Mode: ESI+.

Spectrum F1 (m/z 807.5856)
[59.0608 0.309] C2H7N2+
[184.0735 1.000] C5H15NO4P+
Interpretation: Best ion formula, uncertain: C42H84N2O10P+. This ion alone may not settle the call.

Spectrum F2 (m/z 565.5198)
[69.0699 0.141] C5H9+
[81.0699 0.139] C6H9+
[95.0860 0.133] C7H11+
[109.1011 0.118] C8H13+
[128.0294 0.097]
[141.9099 0.106]
[249.9293 0.111]
[471.1964 0.109]
[565.5174 1.000] precursor
Interpretation: Best ion formula, uncertain: C36H69O4+. Likely class: Glycerolipids.

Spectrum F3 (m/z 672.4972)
[79.9372 0.056]
[109.1015 0.060] C8H13+
[223.2071 0.064]
[308.1996 0.227]
[365.3049 1.000] C23H41O3+
[521.0441 0.064]
Interpretation: Tentatively the lipid PE 32:1 (C37H72NO8P, [M+H-H2O]+).

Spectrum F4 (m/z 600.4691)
[89.0599 0.504] C4H9O2+
[133.0860 1.000] C6H13O3+
[177.1122 0.147] C8H17O4+
[308.8151 0.096]
[415.2500 0.165]
Interpretation: Likely Polidocanol, CCCCCCCCCCCCOCCOCCOCCOCCOCCOCCOCCOCCOCCO or a close isomer (C30H62O10, [M+NH4]+). Likely class: Organooxygen compounds.
Structure candidates for C30H62O10 [M+NH4]+, most likely first: Polidocanol, CCCCCCCCCCCCOCCOCCOCCOCCOCCOCCOCCOCCOCCO 0.86; other 0.14

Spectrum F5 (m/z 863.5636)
[184.0735 0.245] C9H12O4+•
[281.7157 0.065]
[603.5353 1.000] C39H71O4+
Interpretation: Ion C45H84O13P+, likely [M+H]+ of C45H83O13P; structure open. Likely class: Glycerophospholipids.

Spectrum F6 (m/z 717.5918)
[184.0735 1.000] C5H15NO4P+
Interpretation: Ion C40H82N2O6P+, likely [M+H]+ of C40H81N2O6P; structure open.

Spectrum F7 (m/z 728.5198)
[59.0495 0.077] C3H7O+
[86.0965 0.182] C5H12N+
[146.9819 0.955] C2H5NaO4P+
[178.0176 0.082]
[180.9764 0.111]
[184.0733 1.000]
[215.0403 0.100]
[386.1940 0.096]
[523.4701 0.393]
[545.4550 0.619]
[600.4655 0.127]
[669.4440 0.200] C35H67NaO8P+ (loss of C3H9N)
[728.5126 0.461] precursor
Interpretation: Best ion formula, uncertain: C38H76NNaO8P+.

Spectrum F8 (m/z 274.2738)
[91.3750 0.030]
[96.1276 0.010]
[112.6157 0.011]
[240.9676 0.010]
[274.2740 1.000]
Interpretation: Best ion formula, uncertain: C16H36NO2+. A better scan would help confirm this.

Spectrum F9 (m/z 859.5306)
[184.0738 0.205] C9H12O4+•
[207.9981 0.060]
[242.1552 0.044]
[283.0192 1.000] C6H13NaO9P+
[416.4635 0.045]
[577.5169 0.149]
Interpretation: Ion C43H81NaO13P+, likely [M+Na]+ of C43H81O13P; structure open. Likely class: Glycerophospholipids.

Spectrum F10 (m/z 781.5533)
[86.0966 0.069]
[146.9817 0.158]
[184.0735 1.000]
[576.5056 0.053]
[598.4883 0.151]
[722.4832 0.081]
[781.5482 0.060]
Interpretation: Best ion formula, uncertain: C42H80NNaO8P+. The selected precursor is its M+1 isotope peak.

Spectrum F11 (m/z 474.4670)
[218.1612 0.079]
[224.8546 0.087]
[236.2380 0.733] C16H30N+
[264.2688 1.000] C18H34N+
[376.8484 0.343]
[435.2873 0.093]
Interpretation: Best ion formula, uncertain: C32H60NO+.

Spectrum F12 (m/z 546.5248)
[63.0569 0.044]
[65.9684 0.049]
[262.2545 0.075] C18H32N+
[308.2932 0.089]
[426.3900 0.067]
[528.5149 1.000] C36H66NO+ (loss of H2O)
[546.5256 0.458] precursor
Interpretation: Best ion formula, uncertain: C36H68NO2+.

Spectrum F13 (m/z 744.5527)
[184.0736 1.000] C5H15NO4P+
Interpretation: Ion C41H79NO8P+, likely [M+H]+ of C41H78NO8P; structure open.

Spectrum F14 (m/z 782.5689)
[184.0735 1.000] C5H15NO4P+
Interpretation: Likely the lipid PC 36:4 (C44H80NO8P, [M+H]+).

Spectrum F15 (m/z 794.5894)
[184.0732 0.134] C5H15NO4P+
[198.9745 0.079]
[577.5195 1.000] C37H69O4+
Interpretation: Best ion formula, uncertain: C42H85NO10P+.

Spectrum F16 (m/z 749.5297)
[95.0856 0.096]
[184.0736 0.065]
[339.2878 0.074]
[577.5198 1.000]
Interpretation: Fragments with one fitting formula: 95.0856 C7H11+. Formula: undetermined. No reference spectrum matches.

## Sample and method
Species: Homo sapiens
Acquired on: Thermo Q Exactive Orbitrap
Preparation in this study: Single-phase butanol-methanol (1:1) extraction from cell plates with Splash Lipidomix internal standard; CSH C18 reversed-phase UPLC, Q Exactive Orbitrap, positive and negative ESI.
Material: LNCaP AI cells
Extract: butanol-methanol (1:1)
Strain: LNCaP AI
Method: positive polarity, reversed-phase C18
Sample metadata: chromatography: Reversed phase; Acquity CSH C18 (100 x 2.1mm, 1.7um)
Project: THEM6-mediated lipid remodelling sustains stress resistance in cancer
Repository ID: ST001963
